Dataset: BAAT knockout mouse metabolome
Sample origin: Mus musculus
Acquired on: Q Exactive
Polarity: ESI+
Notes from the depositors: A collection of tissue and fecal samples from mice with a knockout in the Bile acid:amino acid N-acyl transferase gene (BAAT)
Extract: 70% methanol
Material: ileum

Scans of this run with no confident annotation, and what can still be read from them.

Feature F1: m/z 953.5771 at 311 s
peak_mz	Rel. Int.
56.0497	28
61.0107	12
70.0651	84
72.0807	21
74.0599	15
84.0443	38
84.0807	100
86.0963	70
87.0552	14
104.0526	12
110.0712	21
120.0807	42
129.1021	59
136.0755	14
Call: By mass alone: 136.0755 C8H10NO+, 129.1021 C6H13N2O+, 120.0807 C8H10N+, 110.0712 C5H8N3+, 87.0552 C3H7N2O+, 86.0963 C5H12N+, 84.0807 C5H10N+, 84.0443 C4H6NO+, 74.0599 C3H8NO+, 72.0807 C4H10N+, 70.0651 C4H8N+, 56.0497 C3H6N+.

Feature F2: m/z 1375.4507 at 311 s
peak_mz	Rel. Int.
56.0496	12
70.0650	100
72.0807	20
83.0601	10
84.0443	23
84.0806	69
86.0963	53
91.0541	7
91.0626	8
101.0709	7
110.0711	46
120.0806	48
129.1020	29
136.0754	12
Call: By mass alone: 136.0754 C8H10NO+, 129.1020 C6H13N2O+, 120.0806 C8H10N+, 110.0711 C5H8N3+, 101.0709 C4H9N2O+, 91.0541 C7H7+, 86.0963 C5H12N+, 84.0806 C5H10N+, 84.0443 C4H6NO+, 83.0601 C4H7N2+, 72.0807 C4H10N+, 70.0650 C4H8N+, 56.0496 C3H6N+.

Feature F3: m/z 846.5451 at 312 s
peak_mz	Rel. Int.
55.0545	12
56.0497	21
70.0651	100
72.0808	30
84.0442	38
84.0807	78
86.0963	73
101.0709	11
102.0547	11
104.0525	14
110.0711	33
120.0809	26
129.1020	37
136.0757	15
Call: By mass alone: 136.0757 C8H10NO+, 129.1020 C6H13N2O+, 120.0809 C8H10N+, 110.0711 C5H8N3+, 102.0547 C4H8NO2+, 101.0709 C4H9N2O+, 86.0963 C5H12N+, 84.0807 C5H10N+, 84.0442 C4H6NO+, 72.0808 C4H10N+, 70.0651 C4H8N+, 56.0497 C3H6N+, 55.0545 C4H7+.

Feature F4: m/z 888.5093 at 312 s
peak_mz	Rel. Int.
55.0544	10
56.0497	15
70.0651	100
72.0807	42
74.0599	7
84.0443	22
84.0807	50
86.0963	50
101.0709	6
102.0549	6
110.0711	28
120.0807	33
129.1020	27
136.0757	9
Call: By mass alone: 136.0757 C8H10NO+, 129.1020 C6H13N2O+, 120.0807 C8H10N+, 110.0711 C5H8N3+, 102.0549 C4H8NO2+, 101.0709 C4H9N2O+, 86.0963 C5H12N+, 84.0807 C5H10N+, 84.0443 C4H6NO+, 74.0599 C3H8NO+, 72.0807 C4H10N+, 70.0651 C4H8N+, 56.0497 C3H6N+, 55.0544 C4H7+.

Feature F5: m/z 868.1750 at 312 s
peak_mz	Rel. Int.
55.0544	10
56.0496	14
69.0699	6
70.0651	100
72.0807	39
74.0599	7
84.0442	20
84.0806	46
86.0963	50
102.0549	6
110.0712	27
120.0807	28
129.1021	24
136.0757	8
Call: By mass alone: 136.0757 C8H10NO+, 129.1021 C6H13N2O+, 120.0807 C8H10N+, 110.0712 C5H8N3+, 102.0549 C4H8NO2+, 86.0963 C5H12N+, 84.0806 C5H10N+, 84.0442 C4H6NO+, 74.0599 C3H8NO+, 72.0807 C4H10N+, 70.0651 C4H8N+, 69.0699 C5H9+, 56.0496 C3H6N+, 55.0544 C4H7+.

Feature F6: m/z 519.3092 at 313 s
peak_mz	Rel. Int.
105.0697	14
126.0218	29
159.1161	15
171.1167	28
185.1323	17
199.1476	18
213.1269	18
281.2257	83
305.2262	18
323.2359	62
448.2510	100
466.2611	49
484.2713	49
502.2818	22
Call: [M+NH4]+ of C25H43NO7S; probably CC(CC(=O)NCCS(=O)(=O)O)C1CCC2C3C(O)CC4CC(O)CCC4(C)C3CC(O)C12C or a near isomer.
Peaks:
  105.0697 = C8H9+
  126.0218 = C2H8NO3S+
  159.1161 = C12H15+
  171.1167 = C13H15+
  185.1323 = C14H17+
  199.1476 = C15H19+
  213.1269 = C15H17O+
  281.2257 = C21H29+
  448.2510 = C25H38NO4S+
  466.2611 = C25H40NO5S+
  484.2713 = C25H42NO6S+
  502.2818 = C25H44NO7S+
Chance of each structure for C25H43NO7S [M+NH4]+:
  CC(CC(=O)NCCS(=O)(=O)O)C1CCC2C3C(O)CC4CC(O)CCC4(C)C3CC(O)C12C (0.48)
  CC12CCC(O)CC1CC(O)C1C2CC(O)C2(C)C(CCCC(=O)NCCS(=O)(=O)O)CCC12 (0.12)
  not listed (0.40)

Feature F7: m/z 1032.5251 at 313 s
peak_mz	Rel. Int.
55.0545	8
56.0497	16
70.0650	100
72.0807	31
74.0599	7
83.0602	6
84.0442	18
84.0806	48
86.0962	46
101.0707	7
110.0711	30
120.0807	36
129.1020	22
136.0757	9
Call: By mass alone: 136.0757 C8H10NO+, 129.1020 C6H13N2O+, 120.0807 C8H10N+, 110.0711 C5H8N3+, 101.0707 C4H9N2O+, 86.0962 C5H12N+, 84.0806 C5H10N+, 84.0442 C4H6NO+, 83.0602 C4H7N2+, 74.0599 C3H8NO+, 72.0807 C4H10N+, 70.0650 C4H8N+, 56.0497 C3H6N+, 55.0545 C4H7+.

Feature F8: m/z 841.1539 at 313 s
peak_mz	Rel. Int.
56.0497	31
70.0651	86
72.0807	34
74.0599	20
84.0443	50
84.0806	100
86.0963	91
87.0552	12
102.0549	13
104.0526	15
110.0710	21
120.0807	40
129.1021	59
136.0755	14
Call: By mass alone: 136.0755 C8H10NO+, 129.1021 C6H13N2O+, 120.0807 C8H10N+, 110.0710 C5H8N3+, 102.0549 C4H8NO2+, 87.0552 C3H7N2O+, 86.0963 C5H12N+, 84.0806 C5H10N+, 84.0443 C4H6NO+, 74.0599 C3H8NO+, 72.0807 C4H10N+, 70.0651 C4H8N+, 56.0497 C3H6N+.

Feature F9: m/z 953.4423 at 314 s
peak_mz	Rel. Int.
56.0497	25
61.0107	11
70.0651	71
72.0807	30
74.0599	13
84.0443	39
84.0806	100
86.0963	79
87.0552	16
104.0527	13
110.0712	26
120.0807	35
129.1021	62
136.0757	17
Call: By mass alone: 136.0757 C8H10NO+, 129.1021 C6H13N2O+, 120.0807 C8H10N+, 110.0712 C5H8N3+, 87.0552 C3H7N2O+, 86.0963 C5H12N+, 84.0806 C5H10N+, 84.0443 C4H6NO+, 74.0599 C3H8NO+, 72.0807 C4H10N+, 70.0651 C4H8N+, 56.0497 C3H6N+.

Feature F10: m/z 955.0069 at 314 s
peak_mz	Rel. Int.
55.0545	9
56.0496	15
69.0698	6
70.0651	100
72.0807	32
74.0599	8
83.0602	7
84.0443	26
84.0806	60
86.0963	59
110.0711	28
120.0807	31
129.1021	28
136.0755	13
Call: By mass alone: 136.0755 C8H10NO+, 129.1021 C6H13N2O+, 120.0807 C8H10N+, 110.0711 C5H8N3+, 86.0963 C5H12N+, 84.0806 C5H10N+, 84.0443 C4H6NO+, 83.0602 C4H7N2+, 74.0599 C3H8NO+, 72.0807 C4H10N+, 70.0651 C4H8N+, 69.0698 C5H9+, 56.0496 C3H6N+, 55.0545 C4H7+.

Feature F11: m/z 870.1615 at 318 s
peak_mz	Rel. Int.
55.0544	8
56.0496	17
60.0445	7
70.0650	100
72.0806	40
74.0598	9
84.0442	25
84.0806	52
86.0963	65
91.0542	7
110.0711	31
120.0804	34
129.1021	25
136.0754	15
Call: By mass alone: 136.0754 C8H10NO+, 129.1021 C6H13N2O+, 120.0804 C8H10N+, 110.0711 C5H8N3+, 91.0542 C7H7+, 86.0963 C5H12N+, 84.0806 C5H10N+, 84.0442 C4H6NO+, 74.0598 C3H8NO+, 72.0806 C4H10N+, 70.0650 C4H8N+, 60.0445 C2H6NO+, 56.0496 C3H6N+, 55.0544 C4H7+.

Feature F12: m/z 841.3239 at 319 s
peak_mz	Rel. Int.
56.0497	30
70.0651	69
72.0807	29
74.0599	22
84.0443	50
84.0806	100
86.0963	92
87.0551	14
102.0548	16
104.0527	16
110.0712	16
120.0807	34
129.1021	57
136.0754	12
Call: By mass alone: 136.0754 C8H10NO+, 129.1021 C6H13N2O+, 120.0807 C8H10N+, 110.0712 C5H8N3+, 102.0548 C4H8NO2+, 87.0551 C3H7N2O+, 86.0963 C5H12N+, 84.0806 C5H10N+, 84.0443 C4H6NO+, 74.0599 C3H8NO+, 72.0807 C4H10N+, 70.0651 C4H8N+, 56.0497 C3H6N+.

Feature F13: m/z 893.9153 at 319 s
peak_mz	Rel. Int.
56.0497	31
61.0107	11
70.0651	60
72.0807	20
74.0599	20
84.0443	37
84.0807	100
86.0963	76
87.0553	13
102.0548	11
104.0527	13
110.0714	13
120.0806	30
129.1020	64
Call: By mass alone: 129.1020 C6H13N2O+, 120.0806 C8H10N+, 110.0714 C5H8N3+, 102.0548 C4H8NO2+, 87.0553 C3H7N2O+, 86.0963 C5H12N+, 84.0807 C5H10N+, 84.0443 C4H6NO+, 74.0599 C3H8NO+, 72.0807 C4H10N+, 70.0651 C4H8N+, 56.0497 C3H6N+.

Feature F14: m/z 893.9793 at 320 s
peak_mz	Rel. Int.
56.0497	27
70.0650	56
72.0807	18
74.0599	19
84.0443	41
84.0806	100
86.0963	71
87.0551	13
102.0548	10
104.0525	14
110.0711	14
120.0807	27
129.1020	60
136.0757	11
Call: By mass alone: 136.0757 C8H10NO+, 129.1020 C6H13N2O+, 120.0807 C8H10N+, 110.0711 C5H8N3+, 102.0548 C4H8NO2+, 87.0551 C3H7N2O+, 86.0963 C5H12N+, 84.0806 C5H10N+, 84.0443 C4H6NO+, 74.0599 C3H8NO+, 72.0807 C4H10N+, 70.0650 C4H8N+, 56.0497 C3H6N+.

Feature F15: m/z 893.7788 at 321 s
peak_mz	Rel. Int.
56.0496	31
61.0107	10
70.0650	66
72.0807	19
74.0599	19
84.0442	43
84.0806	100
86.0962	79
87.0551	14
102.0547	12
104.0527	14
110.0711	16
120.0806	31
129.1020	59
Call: By mass alone: 129.1020 C6H13N2O+, 120.0806 C8H10N+, 110.0711 C5H8N3+, 102.0547 C4H8NO2+, 87.0551 C3H7N2O+, 86.0962 C5H12N+, 84.0806 C5H10N+, 84.0442 C4H6NO+, 74.0599 C3H8NO+, 72.0807 C4H10N+, 70.0650 C4H8N+, 56.0496 C3H6N+.

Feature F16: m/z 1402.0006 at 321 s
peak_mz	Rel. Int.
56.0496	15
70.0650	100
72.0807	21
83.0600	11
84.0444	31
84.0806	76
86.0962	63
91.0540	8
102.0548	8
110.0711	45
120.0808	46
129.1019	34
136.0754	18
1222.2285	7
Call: By mass alone: 136.0754 C8H10NO+, 129.1019 C6H13N2O+, 120.0808 C8H10N+, 110.0711 C5H8N3+, 102.0548 C4H8NO2+, 91.0540 C7H7+, 86.0962 C5H12N+, 84.0806 C5H10N+, 84.0444 C4H6NO+, 83.0600 C4H7N2+, 72.0807 C4H10N+, 70.0650 C4H8N+, 56.0496 C3H6N+.

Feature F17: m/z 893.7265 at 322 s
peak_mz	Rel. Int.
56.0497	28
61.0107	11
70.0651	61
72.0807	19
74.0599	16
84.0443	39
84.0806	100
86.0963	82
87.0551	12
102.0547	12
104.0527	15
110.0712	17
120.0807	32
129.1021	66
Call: By mass alone: 129.1021 C6H13N2O+, 120.0807 C8H10N+, 110.0712 C5H8N3+, 102.0547 C4H8NO2+, 87.0551 C3H7N2O+, 86.0963 C5H12N+, 84.0806 C5H10N+, 84.0443 C4H6NO+, 74.0599 C3H8NO+, 72.0807 C4H10N+, 70.0651 C4H8N+, 56.0497 C3H6N+.

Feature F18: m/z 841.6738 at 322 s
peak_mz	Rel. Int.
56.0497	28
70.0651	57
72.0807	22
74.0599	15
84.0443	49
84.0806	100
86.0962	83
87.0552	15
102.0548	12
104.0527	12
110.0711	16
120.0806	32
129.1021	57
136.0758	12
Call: By mass alone: 136.0758 C8H10NO+, 129.1021 C6H13N2O+, 120.0806 C8H10N+, 110.0711 C5H8N3+, 102.0548 C4H8NO2+, 87.0552 C3H7N2O+, 86.0962 C5H12N+, 84.0806 C5H10N+, 84.0443 C4H6NO+, 74.0599 C3H8NO+, 72.0807 C4H10N+, 70.0651 C4H8N+, 56.0497 C3H6N+.

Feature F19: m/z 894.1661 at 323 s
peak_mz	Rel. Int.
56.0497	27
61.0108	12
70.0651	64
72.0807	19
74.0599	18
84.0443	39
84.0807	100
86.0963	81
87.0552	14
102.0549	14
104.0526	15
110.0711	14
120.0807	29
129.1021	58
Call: By mass alone: 129.1021 C6H13N2O+, 120.0807 C8H10N+, 110.0711 C5H8N3+, 102.0549 C4H8NO2+, 87.0552 C3H7N2O+, 86.0963 C5H12N+, 84.0807 C5H10N+, 84.0443 C4H6NO+, 74.0599 C3H8NO+, 72.0807 C4H10N+, 70.0651 C4H8N+, 56.0497 C3H6N+.

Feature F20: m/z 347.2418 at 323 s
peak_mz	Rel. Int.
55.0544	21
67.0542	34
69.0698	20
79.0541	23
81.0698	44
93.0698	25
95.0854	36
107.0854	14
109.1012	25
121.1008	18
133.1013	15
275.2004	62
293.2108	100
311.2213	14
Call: Likely formula C18H34O6 ([M+H]+, ion C18H35O6+). Class: Fatty Acyls.
Peaks:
  55.0544 = C4H7+
  67.0542 = C5H7+
  69.0698 = C5H9+
  79.0541 = C6H7+
  81.0698 = C6H9+
  93.0698 = C7H9+
  95.0854 = C7H11+
  107.0854 = C8H11+
  109.1012 = C8H13+
  121.1008 = C9H13+
  133.1013 = C10H13+
  275.2004 = C18H27O2+
  293.2108 = C18H29O3+
  311.2213 = C18H31O4+
Chance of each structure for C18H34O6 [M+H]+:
  Phloionic acid, O=C(O)CCCCCCCC(O)C(O)CCCCCCCC(=O)O (0.30)
  not listed (0.70)

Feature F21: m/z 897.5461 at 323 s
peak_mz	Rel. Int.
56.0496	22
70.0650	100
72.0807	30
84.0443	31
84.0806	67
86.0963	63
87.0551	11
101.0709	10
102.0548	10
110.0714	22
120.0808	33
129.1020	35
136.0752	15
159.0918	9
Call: By mass alone: 159.0918 C10H11N2+, 136.0752 C8H10NO+, 129.1020 C6H13N2O+, 120.0808 C8H10N+, 110.0714 C5H8N3+, 102.0548 C4H8NO2+, 101.0709 C4H9N2O+, 87.0551 C3H7N2O+, 86.0963 C5H12N+, 84.0806 C5H10N+, 84.0443 C4H6NO+, 72.0807 C4H10N+, 70.0650 C4H8N+, 56.0496 C3H6N+.

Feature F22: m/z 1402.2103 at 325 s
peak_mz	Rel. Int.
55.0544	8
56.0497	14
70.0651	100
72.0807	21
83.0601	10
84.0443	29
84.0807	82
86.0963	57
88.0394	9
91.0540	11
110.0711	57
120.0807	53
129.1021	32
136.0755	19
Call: By mass alone: 136.0755 C8H10NO+, 129.1021 C6H13N2O+, 120.0807 C8H10N+, 110.0711 C5H8N3+, 91.0540 C7H7+, 88.0394 C3H6NO2+, 86.0963 C5H12N+, 84.0807 C5H10N+, 84.0443 C4H6NO+, 83.0601 C4H7N2+, 72.0807 C4H10N+, 70.0651 C4H8N+, 56.0497 C3H6N+, 55.0544 C4H7+.

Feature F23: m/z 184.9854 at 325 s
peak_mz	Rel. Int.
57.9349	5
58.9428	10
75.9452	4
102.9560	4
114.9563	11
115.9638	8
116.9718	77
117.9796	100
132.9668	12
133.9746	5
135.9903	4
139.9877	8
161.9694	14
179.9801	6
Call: Reads as inorganic or metal-containing ion.

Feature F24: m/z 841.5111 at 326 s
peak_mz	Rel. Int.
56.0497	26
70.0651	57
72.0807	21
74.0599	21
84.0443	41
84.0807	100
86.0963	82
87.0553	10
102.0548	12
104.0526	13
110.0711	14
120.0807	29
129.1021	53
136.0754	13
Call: By mass alone: 136.0754 C8H10NO+, 129.1021 C6H13N2O+, 120.0807 C8H10N+, 110.0711 C5H8N3+, 102.0548 C4H8NO2+, 87.0553 C3H7N2O+, 86.0963 C5H12N+, 84.0807 C5H10N+, 84.0443 C4H6NO+, 74.0599 C3H8NO+, 72.0807 C4H10N+, 70.0651 C4H8N+, 56.0497 C3H6N+.

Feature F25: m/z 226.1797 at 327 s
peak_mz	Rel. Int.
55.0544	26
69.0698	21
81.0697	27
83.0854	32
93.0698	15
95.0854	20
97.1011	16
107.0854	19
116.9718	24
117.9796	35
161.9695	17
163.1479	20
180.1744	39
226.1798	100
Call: Ion formula probably C13H24NO2+.
Peaks:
  55.0544 = C4H7+
  69.0698 = C5H9+
  81.0697 = C6H9+
  83.0854 = C6H11+
  93.0698 = C7H9+
  95.0854 = C7H11+
  97.1011 = C7H13+
  107.0854 = C8H11+
  163.1479 = C12H19+
  180.1744 = C12H22N+
  226.1798 = C13H24NO2+ (precursor)
Chance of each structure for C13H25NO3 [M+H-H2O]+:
  13-amino-13-oxotridecanoic acid, NC(=O)CCCCCCCCCCCC(=O)O (in silico) (0.11)
  not listed (0.89)

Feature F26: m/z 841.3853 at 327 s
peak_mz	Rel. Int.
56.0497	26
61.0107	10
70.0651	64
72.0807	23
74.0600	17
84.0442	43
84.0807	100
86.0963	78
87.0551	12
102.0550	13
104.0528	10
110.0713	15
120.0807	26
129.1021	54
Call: By mass alone: 129.1021 C6H13N2O+, 120.0807 C8H10N+, 110.0713 C5H8N3+, 102.0550 C4H8NO2+, 87.0551 C3H7N2O+, 86.0963 C5H12N+, 84.0807 C5H10N+, 84.0442 C4H6NO+, 74.0600 C3H8NO+, 72.0807 C4H10N+, 70.0651 C4H8N+, 56.0497 C3H6N+.

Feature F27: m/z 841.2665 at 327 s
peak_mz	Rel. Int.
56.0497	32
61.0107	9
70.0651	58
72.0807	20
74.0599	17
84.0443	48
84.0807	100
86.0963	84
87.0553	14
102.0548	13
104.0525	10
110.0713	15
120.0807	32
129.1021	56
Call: By mass alone: 129.1021 C6H13N2O+, 120.0807 C8H10N+, 110.0713 C5H8N3+, 102.0548 C4H8NO2+, 87.0553 C3H7N2O+, 86.0963 C5H12N+, 84.0807 C5H10N+, 84.0443 C4H6NO+, 74.0599 C3H8NO+, 72.0807 C4H10N+, 70.0651 C4H8N+, 56.0497 C3H6N+.

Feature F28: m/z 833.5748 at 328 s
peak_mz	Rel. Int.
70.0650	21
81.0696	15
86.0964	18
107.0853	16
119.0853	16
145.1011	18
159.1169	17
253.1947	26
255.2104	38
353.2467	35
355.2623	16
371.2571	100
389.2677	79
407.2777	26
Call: By mass alone: 159.1169 C12H15+, 145.1011 C11H13+, 119.0853 C9H11+, 107.0853 C8H11+, 86.0964 C5H12N+, 81.0696 C6H9+, 70.0650 C4H8N+.

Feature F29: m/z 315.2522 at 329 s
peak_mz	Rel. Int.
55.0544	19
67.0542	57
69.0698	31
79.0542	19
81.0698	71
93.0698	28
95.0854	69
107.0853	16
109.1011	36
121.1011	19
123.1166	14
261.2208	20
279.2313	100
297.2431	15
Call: A weak lead: FA 18:1;O2, C18H34O4, [M+H]+.
Peaks:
  55.0544 = C4H7+
  67.0542 = C5H7+
  69.0698 = C5H9+
  79.0542 = C6H7+
  81.0698 = C6H9+
  93.0698 = C7H9+
  95.0854 = C7H11+
  107.0853 = C8H11+
  109.1011 = C8H13+
  121.1011 = C9H13+
  123.1166 = C9H15+
  261.2208 = C18H29O+
  279.2313 = C18H31O2+
  297.2431 = C18H33O3+
